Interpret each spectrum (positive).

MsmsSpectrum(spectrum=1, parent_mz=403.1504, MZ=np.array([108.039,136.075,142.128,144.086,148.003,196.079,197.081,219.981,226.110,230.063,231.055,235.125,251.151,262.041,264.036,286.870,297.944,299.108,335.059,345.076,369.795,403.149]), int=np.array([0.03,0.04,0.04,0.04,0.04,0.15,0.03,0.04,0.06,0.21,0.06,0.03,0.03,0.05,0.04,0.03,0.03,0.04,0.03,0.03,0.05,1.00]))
Small ions: 136.075 C8H10NO+. Commonly read as 136.075 (tyrosine immonium), though other structures fit. tR 246 s.

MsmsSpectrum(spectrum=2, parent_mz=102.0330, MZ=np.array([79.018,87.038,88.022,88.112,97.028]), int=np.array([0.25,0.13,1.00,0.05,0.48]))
No confident match or formula. tR 319 s.

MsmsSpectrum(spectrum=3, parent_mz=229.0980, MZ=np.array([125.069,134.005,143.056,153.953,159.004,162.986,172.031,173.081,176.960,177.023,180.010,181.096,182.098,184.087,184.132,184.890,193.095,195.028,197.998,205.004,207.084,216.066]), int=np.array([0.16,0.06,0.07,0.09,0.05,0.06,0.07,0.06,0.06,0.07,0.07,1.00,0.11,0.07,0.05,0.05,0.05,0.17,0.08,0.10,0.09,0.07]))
Tentative composition C10H17N2O2S+. This spectrum alone may not be enough to confirm it. Confidence 0.80. tR 334 s.
Peak assignments: 193.095 C10H13N2O2+ loss of H4S | 181.096 C9H13N2O2+ loss of CH4S | 134.005 C7H4NS+ loss of C3H13NO2 | 125.069 C6H9N2O+

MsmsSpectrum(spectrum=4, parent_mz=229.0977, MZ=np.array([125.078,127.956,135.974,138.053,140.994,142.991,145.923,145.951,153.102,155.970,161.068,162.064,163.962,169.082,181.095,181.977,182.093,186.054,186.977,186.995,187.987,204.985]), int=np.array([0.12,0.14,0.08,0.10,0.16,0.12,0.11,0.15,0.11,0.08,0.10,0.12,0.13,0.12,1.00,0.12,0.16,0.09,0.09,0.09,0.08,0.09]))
Tentative composition C10H17N2O2S+. This spectrum alone may not be enough to confirm it. Some main peaks are unassigned, so the spectrum may be mixed. tR 408 s.

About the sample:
Study organism: Homo sapiens
Acquired on: maXis
Study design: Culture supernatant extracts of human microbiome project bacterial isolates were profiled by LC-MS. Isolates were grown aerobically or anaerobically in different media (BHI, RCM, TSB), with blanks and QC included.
This injection: material: culture supernatant; method: C18 reverse phase, positive ESI, maXis Impact HD; medium: tryptic soy broth; setting: anaerobic; extract: SPE, 100% methanol elution; strain: Megasphaera sp. DNF00912
Study: HMP cultures full set
